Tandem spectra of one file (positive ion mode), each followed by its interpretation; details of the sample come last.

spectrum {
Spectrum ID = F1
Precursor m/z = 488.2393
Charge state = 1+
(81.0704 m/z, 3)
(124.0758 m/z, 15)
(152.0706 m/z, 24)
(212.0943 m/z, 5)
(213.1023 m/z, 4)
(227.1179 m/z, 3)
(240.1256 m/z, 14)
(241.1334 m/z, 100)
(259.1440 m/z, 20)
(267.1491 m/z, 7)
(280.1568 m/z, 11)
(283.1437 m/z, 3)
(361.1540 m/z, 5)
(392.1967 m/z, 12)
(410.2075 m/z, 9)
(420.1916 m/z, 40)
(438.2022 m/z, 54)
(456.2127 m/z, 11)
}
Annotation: Ion C25H34N3O7+, likely [M+H]+ of C25H33N3O7; structure open. Eluted at 6.2 min.
Fragment ions: 124.0758 = C7H10NO+ | 152.0706 = C8H10NO2+ | 240.1256 = C15H16N2O+• | 241.1334 = C15H17N2O+ | 259.1440 = C15H19N2O2+ | 267.1491 = C17H19N2O+ | 280.1568 = C18H20N2O+• | 361.1540 = C22H21N2O3+ | 392.1967 = C23H26N3O3+ | 410.2075 = C23H28N3O4+ | 420.1916 = C24H26N3O4+ | 438.2022 = C24H28N3O5+ | 456.2127 = C24H30N3O6+

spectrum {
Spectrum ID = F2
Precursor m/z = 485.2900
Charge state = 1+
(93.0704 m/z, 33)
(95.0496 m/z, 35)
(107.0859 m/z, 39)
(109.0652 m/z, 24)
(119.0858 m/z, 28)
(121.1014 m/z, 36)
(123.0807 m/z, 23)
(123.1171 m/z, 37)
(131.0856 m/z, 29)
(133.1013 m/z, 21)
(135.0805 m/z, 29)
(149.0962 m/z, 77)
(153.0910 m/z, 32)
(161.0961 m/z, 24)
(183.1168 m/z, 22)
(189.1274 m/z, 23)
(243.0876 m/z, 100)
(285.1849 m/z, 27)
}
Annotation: The ion is C29H41O6+. Eluted at 6.2 min.
Fragment ions: 93.0704 = C7H9+ | 95.0496 = C6H7O+ | 107.0859 = C8H11+ | 109.0652 = C7H9O+ | 119.0858 = C9H11+ | 123.1171 = C9H15+ | 131.0856 = C10H11+ | 153.0910 = C9H13O2+ | 161.0961 = C11H13O+ | 183.1168 = C14H15+ | 189.1274 = C13H17O+ | 285.1849 = C19H25O2+

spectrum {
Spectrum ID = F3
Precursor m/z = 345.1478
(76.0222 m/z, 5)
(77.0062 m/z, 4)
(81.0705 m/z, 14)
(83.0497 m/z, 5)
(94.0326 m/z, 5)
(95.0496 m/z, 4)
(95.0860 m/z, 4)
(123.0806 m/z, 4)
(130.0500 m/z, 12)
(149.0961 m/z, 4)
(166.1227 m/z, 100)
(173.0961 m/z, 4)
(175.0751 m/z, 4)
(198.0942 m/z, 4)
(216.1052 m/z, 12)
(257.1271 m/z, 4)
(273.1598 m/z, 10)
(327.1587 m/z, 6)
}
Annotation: Losses from the precursor: C5H7NO3 to 216.1052. Small ions: 166.1227 C10H16NO+, 130.0500 C5H8NO3+. Formula candidates: C15H25N2O5S+ 0.41. Eluted at 6.3 min.

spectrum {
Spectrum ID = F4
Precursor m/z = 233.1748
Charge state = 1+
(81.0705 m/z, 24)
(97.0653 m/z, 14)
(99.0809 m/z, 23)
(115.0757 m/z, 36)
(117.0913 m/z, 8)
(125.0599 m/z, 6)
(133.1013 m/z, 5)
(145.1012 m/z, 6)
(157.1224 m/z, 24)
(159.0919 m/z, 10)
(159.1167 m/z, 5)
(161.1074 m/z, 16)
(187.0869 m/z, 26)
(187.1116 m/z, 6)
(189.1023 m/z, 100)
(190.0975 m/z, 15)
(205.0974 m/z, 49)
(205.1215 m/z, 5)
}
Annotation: Tentative composition C12H25O4+. Eluted at 6.3 min.

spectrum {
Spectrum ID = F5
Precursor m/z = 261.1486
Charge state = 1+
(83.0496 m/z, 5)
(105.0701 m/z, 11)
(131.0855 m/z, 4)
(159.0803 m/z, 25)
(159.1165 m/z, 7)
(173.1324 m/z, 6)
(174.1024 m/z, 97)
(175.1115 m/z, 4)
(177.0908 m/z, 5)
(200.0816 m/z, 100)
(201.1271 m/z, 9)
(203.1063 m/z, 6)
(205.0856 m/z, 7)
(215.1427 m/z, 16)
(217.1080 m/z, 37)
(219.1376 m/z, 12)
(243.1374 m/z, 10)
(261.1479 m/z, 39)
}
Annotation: Ion C16H21O3+, likely [M+H]+ of C16H20O3; structure open. Eluted at 6.3 min.

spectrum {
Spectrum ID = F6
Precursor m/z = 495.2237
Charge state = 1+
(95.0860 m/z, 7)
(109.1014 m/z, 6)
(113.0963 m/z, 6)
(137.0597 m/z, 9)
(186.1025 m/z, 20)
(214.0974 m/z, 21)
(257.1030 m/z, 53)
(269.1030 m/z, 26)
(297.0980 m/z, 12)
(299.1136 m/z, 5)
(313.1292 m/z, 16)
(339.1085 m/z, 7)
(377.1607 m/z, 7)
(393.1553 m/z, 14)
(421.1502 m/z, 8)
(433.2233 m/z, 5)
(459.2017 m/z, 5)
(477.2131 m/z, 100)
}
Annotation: Ion C26H31N4O6+, likely [M+H]+ of C26H30N4O6; structure open. Likely class: Pteridines and derivatives. Eluted at 6.4 min.
Fragment ions: 95.0860 = C7H11+ | 109.1014 = C8H13+ | 113.0963 = C7H13O+ | 137.0597 = C8H9O2+ | 186.1025 = C11H12N3+ | 214.0974 = C12H12N3O+ | 257.1030 = C13H13N4O2+ | 269.1030 = C14H13N4O2+ | 297.0980 = C15H13N4O3+ | 299.1136 = C15H15N4O3+ | 313.1292 = C16H17N4O3+ | 339.1085 = C17H15N4O4+ | 377.1607 = C21H21N4O3+ | 393.1553 = C21H21N4O4+ | 421.1502 = C22H21N4O5+ | 433.2233 = C25H29N4O3+ | 459.2017 = C26H27N4O4+ | 477.2131 = C26H29N4O5+

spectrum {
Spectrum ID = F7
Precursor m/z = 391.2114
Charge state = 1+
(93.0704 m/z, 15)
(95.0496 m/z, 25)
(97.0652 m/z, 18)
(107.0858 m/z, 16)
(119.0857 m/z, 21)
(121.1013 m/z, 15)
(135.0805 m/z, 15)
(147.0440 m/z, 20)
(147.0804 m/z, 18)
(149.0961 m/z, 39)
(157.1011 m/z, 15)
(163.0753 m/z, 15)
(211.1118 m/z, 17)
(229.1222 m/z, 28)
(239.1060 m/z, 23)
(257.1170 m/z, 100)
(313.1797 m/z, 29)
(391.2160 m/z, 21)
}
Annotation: Tentative composition C22H31O6+. Eluted at 6.4 min.
Fragment ions: 93.0704 = C7H9+ | 95.0496 = C6H7O+ | 97.0652 = C6H9O+ | 107.0858 = C8H11+ | 119.0857 = C9H11+ | 147.0440 = C9H7O2+ | 147.0804 = C10H11O+ | 157.1011 = C12H13+ | 163.0753 = C10H11O2+ | 211.1118 = C15H15O+ | 229.1222 = C15H17O2+ | 257.1170 = C16H17O3+ | 313.1797 = C20H25O3+ | 391.2160 = C22H31O6+ (precursor)
Structure candidates for C22H30O6 [M+H]+, most likely first: denticulatolide, C=C1C(=O)OC2C=C(C)CCC(OC(C)=O)C3(C)CCC(OO3)C(C)=CCC12: 15% | other: 85%

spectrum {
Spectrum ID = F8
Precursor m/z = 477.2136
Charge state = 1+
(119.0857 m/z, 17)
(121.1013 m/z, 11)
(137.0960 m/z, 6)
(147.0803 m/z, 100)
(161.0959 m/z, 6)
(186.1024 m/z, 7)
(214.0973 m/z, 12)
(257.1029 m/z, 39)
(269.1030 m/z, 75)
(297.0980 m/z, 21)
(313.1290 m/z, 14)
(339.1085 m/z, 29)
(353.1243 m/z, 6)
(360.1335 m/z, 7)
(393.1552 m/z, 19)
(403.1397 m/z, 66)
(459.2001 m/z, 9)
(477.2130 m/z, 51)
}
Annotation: Ion C26H29N4O5+, likely [M+H]+ of C26H28N4O5; structure open. Eluted at 6.4 min.
Fragment ions: 119.0857 = C9H11+ | 137.0960 = C9H13O+ | 147.0803 = C10H11O+ | 161.0959 = C11H13O+ | 186.1024 = C11H12N3+ | 214.0973 = C12H12N3O+ | 257.1029 = C13H13N4O2+ | 269.1030 = C14H13N4O2+ | 297.0980 = C15H13N4O3+ | 313.1290 = C16H17N4O3+ | 339.1085 = C17H15N4O4+ | 353.1243 = C18H17N4O4+ | 360.1335 = C21H18N3O3+ | 393.1552 = C21H21N4O4+ | 403.1397 = C22H19N4O4+ | 477.2130 = C26H29N4O5+ (precursor)

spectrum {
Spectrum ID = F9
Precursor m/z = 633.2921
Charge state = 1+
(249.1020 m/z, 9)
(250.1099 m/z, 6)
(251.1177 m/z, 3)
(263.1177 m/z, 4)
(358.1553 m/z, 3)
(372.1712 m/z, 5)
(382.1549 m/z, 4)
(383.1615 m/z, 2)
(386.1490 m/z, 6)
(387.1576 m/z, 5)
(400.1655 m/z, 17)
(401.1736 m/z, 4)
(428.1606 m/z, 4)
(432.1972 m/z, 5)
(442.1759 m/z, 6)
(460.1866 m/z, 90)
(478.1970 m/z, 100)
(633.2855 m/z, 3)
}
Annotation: Formula candidates: C34H41N4O8+ 0.12. Eluted at 6.4 min.

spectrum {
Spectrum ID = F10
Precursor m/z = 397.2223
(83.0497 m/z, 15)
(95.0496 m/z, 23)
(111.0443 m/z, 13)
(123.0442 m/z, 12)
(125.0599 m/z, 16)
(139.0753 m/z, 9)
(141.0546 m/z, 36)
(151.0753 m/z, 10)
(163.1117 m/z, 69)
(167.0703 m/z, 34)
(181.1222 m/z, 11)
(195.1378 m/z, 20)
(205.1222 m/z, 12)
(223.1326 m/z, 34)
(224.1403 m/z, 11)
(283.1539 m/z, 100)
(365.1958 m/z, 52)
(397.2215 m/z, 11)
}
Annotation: Tentative composition C21H33O7+. Eluted at 6.5 min.
Fragment ions: 83.0497 = C5H7O+ | 95.0496 = C6H7O+ | 111.0443 = C6H7O2+ | 123.0442 = C7H7O2+ | 125.0599 = C7H9O2+ | 139.0753 = C8H11O2+ | 141.0546 = C7H9O3+ | 151.0753 = C9H11O2+ | 163.1117 = C11H15O+ | 167.0703 = C9H11O3+ | 181.1222 = C11H17O2+ | 195.1378 = C12H19O2+ | 205.1222 = C13H17O2+ | 223.1326 = C13H19O3+ | 224.1403 = C13H20O3+• | 283.1539 = C15H23O5+ | 365.1958 = C20H29O6+ | 397.2215 = C21H33O7+ (precursor)

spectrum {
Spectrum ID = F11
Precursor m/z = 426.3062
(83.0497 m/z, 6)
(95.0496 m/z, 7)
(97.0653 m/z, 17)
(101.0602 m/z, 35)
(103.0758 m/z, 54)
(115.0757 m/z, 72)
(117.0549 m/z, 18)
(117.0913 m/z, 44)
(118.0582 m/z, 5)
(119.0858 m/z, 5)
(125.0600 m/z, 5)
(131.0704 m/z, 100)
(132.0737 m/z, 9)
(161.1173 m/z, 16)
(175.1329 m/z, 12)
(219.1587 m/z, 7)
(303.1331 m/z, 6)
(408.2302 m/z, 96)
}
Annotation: Ion C20H44NO8+, likely [M+NH4]+ of C20H40O8; structure open. This scan alone may not settle the call. Eluted at 6.5 min.
Fragment ions: 83.0497 = C5H7O+ | 95.0496 = C6H7O+ | 97.0653 = C6H9O+ | 101.0602 = C5H9O2+ | 103.0758 = C5H11O2+ | 115.0757 = C6H11O2+ | 117.0549 = C5H9O3+ | 117.0913 = C6H13O2+ | 119.0858 = C9H11+ | 125.0600 = C7H9O2+ | 131.0704 = C6H11O3+ | 161.1173 = C8H17O3+ | 175.1329 = C9H19O3+ | 219.1587 = C11H23O4+

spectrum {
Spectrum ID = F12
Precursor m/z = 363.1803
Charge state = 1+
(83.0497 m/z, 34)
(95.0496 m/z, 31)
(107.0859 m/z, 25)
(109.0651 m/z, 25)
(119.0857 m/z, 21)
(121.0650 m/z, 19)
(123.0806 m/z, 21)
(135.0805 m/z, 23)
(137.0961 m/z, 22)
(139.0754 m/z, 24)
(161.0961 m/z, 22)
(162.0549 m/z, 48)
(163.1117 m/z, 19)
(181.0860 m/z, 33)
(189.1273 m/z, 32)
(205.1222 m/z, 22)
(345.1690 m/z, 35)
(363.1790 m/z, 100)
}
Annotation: Ion C20H27O6+, likely [M+H]+ of C20H26O6; structure open. Eluted at 6.5 min.
Fragment ions: 83.0497 = C5H7O+ | 95.0496 = C6H7O+ | 107.0859 = C8H11+ | 109.0651 = C7H9O+ | 119.0857 = C9H11+ | 121.0650 = C8H9O+ | 137.0961 = C9H13O+ | 139.0754 = C8H11O2+ | 161.0961 = C11H13O+ | 163.1117 = C11H15O+ | 181.0860 = C10H13O3+ | 189.1273 = C13H17O+ | 205.1222 = C13H17O2+ | 345.1690 = C20H25O5+ | 363.1790 = C20H27O6+ (precursor)

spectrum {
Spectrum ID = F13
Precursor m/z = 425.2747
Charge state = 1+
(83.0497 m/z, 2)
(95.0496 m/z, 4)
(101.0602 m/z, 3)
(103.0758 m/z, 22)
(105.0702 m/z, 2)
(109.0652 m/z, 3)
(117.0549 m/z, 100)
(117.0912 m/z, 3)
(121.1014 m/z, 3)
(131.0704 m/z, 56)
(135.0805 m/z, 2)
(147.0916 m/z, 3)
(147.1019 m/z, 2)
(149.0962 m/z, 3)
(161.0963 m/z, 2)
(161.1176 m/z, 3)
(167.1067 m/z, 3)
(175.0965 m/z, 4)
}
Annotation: Ion C20H41O9+, likely [M+H]+ of C20H40O9; structure open. Eluted at 6.5 min.
Fragment ions: 103.0758 = C5H11O2+ | 117.0549 = C5H9O3+ | 131.0704 = C6H11O3+ | 175.0965 = C8H15O4+

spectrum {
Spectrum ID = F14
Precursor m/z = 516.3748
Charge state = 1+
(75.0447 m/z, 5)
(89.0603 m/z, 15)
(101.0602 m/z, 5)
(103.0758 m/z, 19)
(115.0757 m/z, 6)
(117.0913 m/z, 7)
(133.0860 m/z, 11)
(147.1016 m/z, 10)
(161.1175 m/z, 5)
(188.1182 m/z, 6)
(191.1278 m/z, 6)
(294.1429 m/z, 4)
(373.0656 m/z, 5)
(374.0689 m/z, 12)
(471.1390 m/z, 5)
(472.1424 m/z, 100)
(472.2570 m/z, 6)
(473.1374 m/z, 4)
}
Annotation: The ion is C24H54NO10+. This scan alone may not settle the call. Some main peaks are unassigned, so the spectrum may be mixed. Eluted at 6.6 min.

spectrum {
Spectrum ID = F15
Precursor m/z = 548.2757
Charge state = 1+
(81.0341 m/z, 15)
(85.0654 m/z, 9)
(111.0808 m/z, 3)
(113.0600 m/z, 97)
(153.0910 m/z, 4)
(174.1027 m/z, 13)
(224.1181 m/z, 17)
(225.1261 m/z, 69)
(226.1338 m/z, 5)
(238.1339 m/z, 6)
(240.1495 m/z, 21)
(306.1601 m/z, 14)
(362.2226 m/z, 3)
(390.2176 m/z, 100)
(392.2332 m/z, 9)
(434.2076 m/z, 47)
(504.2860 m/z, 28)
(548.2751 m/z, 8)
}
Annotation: Tentative composition C31H38N3O6+. Eluted at 6.6 min.
Fragment ions: 81.0341 = C5H5O+ | 85.0654 = C5H9O+ | 113.0600 = C6H9O2+ | 153.0910 = C9H13O2+ | 174.1027 = C10H12N3+ | 224.1181 = C14H14N3+ | 225.1261 = C14H15N3+• | 226.1338 = C14H16N3+ | 238.1339 = C15H16N3+ | 240.1495 = C15H18N3+ | 306.1601 = C19H20N3O+ | 390.2176 = C24H28N3O2+ | 392.2332 = C24H30N3O2+ | 434.2076 = C25H28N3O4+ | 504.2860 = C30H38N3O4+ | 548.2751 = C31H38N3O6+ (precursor)

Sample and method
Organism listed for the study: Bacillariophyta
Mass spectrometer: Q Exactive
Preparation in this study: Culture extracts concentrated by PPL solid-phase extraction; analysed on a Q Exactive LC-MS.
Extract: PPL solid-phase extraction
Title: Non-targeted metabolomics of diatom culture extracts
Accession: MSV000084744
